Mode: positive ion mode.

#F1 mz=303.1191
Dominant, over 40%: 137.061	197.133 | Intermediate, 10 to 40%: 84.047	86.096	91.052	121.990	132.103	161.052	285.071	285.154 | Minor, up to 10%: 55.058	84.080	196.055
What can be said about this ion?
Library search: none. No formula scored well. Small ions: 132.103 C6H14NO2+, 86.096 C5H12N+. Commonly read as 86.096 (leucine or isoleucine immonium), though other structures fit. Observed at 5.8 min.

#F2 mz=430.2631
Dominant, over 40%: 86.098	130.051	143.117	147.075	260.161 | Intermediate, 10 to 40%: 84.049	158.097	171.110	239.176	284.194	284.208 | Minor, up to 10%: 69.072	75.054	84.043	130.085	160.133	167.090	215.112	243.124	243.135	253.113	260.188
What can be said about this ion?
C19H36N5O6+; most likely C19H35N5O6 as [M+H]+. No structure assigned. This scan alone may not settle the call. Observed at 5.6 min.
Peak assignments: m/z 130.051 C5H8NO3+ | m/z 143.117 C7H15N2O+ | m/z 158.097 C11H12N+ | m/z 160.133 C8H18NO2+ | m/z 239.176 C13H23N2O2+ | m/z 243.135 C11H19N2O4+ | m/z 253.113 C7H17N4O6+ | m/z 260.161 C11H22N3O4+ | m/z 284.194 C9H26N5O5+ | m/z 284.208 C13H26N5O2+
Ranked candidates for C19H35N5O6 [M+H]+: 8% CC(C)CC(NC(=O)C(NC(=O)C(C)N)C(C)C)C(=O)NC(CCC(N)=O)C(=O)O (in silico) | 3% CCC(C)C(NC(=O)C(NC(=O)C(C)N)C(C)C)C(=O)NC(CCC(N)=O)C(=O)O (in silico) | 89% not listed

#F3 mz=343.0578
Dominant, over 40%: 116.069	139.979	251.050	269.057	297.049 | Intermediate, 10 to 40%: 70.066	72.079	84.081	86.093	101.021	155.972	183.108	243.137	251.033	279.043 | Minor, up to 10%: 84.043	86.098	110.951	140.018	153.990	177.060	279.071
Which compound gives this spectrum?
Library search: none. No formula scored well. Losses from the precursor: CH2O2 + H2O to 279.043, C8H13NO5 to 139.979. Small ions: 84.081 C5H10N+, 70.066 C4H8N+. Observed at 5.8 min.

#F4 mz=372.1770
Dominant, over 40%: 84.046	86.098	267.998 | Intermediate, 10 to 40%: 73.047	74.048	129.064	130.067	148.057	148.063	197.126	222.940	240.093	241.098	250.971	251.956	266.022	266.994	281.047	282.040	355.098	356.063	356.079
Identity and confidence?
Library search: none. No formula scored well. Observed at 6.0 min.

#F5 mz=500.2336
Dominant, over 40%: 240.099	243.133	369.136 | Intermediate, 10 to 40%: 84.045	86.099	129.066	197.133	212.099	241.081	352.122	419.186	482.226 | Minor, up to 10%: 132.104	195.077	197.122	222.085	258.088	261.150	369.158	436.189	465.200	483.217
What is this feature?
Tentative composition C21H34N5O9+. Observed at 5.7 min.
Peak assignments: m/z 84.045 C4H6NO+ | m/z 129.066 C5H9N2O2+ | m/z 195.077 C9H11N2O3+ | m/z 197.133 C15H17+ | m/z 240.099 C10H14N3O4+ | m/z 243.133 C9H17N5O3+• | m/z 258.088 C13H12N3O3+ | m/z 261.150 C16H21O3+ | m/z 352.122 C11H20N4O9+• | m/z 369.158 C19H21N4O4+ | m/z 465.200 C21H29N4O8+ loss of H2O + NH3 | m/z 482.226 C21H32N5O8+ loss of H2O

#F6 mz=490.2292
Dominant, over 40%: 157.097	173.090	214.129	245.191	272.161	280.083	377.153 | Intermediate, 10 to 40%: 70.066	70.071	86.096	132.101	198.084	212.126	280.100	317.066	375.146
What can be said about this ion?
C21H33N5NaO7+; most likely C21H33N5O7 as [M+Na]+. No structure assigned. This ion alone may not settle the call. Observed at 6.0 min.
Peak assignments: m/z 70.066 C4H8N+ | m/z 86.096 C5H12N+ | m/z 132.101 C6H14NO2+ | m/z 157.097 C7H13N2O2+ | m/z 173.090 C5H14N2NaO3+ | m/z 214.129 C8H16N5O2+ | m/z 245.191 C17H25O+ | m/z 280.083 C13H14NO6+ | m/z 280.100 C9H15N5NaO4+

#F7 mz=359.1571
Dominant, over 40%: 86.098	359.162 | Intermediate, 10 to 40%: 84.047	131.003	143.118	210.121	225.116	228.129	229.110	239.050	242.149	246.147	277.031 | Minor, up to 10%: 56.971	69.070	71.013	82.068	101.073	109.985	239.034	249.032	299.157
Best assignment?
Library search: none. No formula scored well. Small ions: 71.013 C3H3O2+, 69.070 C5H9+. Observed at 5.6 min.

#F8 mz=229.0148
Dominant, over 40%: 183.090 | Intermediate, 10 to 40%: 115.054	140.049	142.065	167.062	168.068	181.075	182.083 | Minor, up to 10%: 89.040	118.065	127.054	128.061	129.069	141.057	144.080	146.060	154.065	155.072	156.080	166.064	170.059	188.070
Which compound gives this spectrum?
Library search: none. No formula scored well. Observed at 5.8 min.

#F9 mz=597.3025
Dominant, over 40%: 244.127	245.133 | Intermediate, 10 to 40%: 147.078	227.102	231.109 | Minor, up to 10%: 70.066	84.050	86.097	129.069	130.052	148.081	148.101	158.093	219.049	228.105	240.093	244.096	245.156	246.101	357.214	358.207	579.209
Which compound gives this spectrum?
Tentative composition C26H42N7O9+. What was isolated is the M+1 isotope of that ion. Observed at 5.6 min.

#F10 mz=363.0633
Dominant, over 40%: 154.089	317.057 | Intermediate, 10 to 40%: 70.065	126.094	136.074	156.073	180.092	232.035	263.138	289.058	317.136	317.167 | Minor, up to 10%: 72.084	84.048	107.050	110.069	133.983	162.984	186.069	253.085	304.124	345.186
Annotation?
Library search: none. No formula scored well. Losses from the precursor: CH2O2 to 317.057. Small ions: 107.050 C7H7O+, 70.065 C4H8N+. Observed at 6.0 min.

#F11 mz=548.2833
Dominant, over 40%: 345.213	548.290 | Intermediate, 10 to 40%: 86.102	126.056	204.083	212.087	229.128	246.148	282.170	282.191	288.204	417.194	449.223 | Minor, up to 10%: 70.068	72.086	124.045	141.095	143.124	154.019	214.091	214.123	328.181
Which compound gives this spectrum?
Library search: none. No formula scored well. Small ions: 126.056 C6H8NO2+. Observed at 5.6 min.

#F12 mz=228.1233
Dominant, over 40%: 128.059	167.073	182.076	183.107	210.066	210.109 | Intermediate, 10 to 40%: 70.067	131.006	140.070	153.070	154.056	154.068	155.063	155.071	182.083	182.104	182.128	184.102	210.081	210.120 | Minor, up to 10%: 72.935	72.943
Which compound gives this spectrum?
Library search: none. No formula scored well. Losses from the precursor: C2H6O to 182.083. Observed at 5.6 min.

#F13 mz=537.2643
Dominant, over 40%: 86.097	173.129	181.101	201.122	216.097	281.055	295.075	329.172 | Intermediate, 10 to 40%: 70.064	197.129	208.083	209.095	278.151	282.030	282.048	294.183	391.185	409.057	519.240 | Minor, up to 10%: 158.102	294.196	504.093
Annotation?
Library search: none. No formula scored well. Small ions: 86.097 C5H12N+, 70.064 C4H8N+. Commonly read as 86.097 (leucine or isoleucine immonium), 70.064 (proline immonium), though other structures fit. Observed at 5.7 min.

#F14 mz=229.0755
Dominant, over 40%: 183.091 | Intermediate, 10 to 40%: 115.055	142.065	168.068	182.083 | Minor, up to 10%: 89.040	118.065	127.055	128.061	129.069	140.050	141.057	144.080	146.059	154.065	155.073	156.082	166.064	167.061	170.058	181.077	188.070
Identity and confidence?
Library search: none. No formula scored well. Observed at 5.9 min.

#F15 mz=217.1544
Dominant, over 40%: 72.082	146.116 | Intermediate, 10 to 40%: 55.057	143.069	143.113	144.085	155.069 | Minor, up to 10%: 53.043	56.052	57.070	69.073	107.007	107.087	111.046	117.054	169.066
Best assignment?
Tentative composition C10H21N2O3+. This spectrum alone may not be enough to confirm it. Observed at 5.6 min.

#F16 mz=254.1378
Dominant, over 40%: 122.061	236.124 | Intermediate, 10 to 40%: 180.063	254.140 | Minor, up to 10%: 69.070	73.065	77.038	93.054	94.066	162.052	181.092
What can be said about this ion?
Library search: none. No formula scored well. Small ions: 122.061 C7H8NO+. Observed at 5.8 min.

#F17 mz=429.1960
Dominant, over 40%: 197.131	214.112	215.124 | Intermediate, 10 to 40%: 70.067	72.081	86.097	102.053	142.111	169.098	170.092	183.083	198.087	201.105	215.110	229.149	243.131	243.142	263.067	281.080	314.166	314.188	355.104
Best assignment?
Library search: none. No formula scored well. Small ions: 86.097 C5H12N+, 72.081 C4H10N+. Commonly read as 86.097 (leucine or isoleucine immonium), though other structures fit. Observed at 5.8 min.

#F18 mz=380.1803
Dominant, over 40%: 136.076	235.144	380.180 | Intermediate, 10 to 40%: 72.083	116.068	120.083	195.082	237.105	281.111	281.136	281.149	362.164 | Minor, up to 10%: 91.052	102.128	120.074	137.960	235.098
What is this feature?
Tentative composition C18H26N3O6+. Observed at 5.8 min.
Peak assignments: m/z 102.128 C6H16N+ | m/z 136.076 C8H10NO+ | m/z 195.082 C14H11O+ | m/z 235.098 C13H15O4+ | m/z 235.144 C13H19N2O2+ | m/z 281.136 C13H19N3O4+• | m/z 281.149 C14H21N2O4+ loss of C4H5NO2 | m/z 380.180 precursor

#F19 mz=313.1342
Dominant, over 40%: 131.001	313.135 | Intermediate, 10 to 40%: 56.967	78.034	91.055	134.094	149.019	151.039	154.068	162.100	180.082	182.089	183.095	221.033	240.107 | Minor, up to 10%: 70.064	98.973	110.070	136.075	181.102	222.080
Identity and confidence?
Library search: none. No formula scored well. Small ions: 91.055 C7H7+, 78.034 C5H4N+. Commonly read as 91.055 (benzyl or tropylium), though other structures fit. Observed at 5.9 min.

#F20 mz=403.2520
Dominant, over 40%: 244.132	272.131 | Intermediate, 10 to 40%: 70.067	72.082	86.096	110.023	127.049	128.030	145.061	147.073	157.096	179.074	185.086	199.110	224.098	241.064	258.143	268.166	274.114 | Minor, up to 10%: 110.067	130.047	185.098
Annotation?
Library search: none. No formula scored well. Small ions: 145.061 C5H9N2O3+, 86.096 C5H12N+, 72.082 C4H10N+. Observed at 5.9 min.

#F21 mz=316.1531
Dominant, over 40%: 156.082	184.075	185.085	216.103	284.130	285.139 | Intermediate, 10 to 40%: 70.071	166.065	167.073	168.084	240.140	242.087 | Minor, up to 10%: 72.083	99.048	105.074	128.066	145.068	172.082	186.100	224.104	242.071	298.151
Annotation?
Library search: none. No formula scored well. Losses from the precursor: CH4O to 284.130. Observed at 6.0 min.

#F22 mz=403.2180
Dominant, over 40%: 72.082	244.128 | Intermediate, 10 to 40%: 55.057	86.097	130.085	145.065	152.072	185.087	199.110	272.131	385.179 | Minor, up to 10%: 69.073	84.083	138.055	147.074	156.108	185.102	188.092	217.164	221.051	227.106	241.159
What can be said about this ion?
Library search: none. No formula scored well. Small ions: 86.097 C5H12N+, 72.082 C4H10N+. Commonly read as 86.097 (leucine or isoleucine immonium), though other structures fit. Observed at 6.0 min.

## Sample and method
Source given for the study: vinegar
Mass spectrometer: Agilent 5977B,  TripleTOF5600
Material: commercial vinegar
Project: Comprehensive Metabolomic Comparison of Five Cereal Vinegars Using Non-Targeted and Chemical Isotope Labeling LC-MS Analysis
Keywords: GC-MS, LC-MS
Repository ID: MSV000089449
